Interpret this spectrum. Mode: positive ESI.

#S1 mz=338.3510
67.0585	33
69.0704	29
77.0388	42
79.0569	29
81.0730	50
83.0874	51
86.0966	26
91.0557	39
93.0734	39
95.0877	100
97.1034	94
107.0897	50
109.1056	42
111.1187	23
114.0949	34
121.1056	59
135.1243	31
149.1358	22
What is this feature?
By mass alone: 86.0966 C5H12N+, 77.0388 C6H5+, 69.0704 C5H9+. RT = 697 s

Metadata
Organism or sample type: Rhizoctonia solani
Instrument: Xevo G2 Q-Tof
Preparation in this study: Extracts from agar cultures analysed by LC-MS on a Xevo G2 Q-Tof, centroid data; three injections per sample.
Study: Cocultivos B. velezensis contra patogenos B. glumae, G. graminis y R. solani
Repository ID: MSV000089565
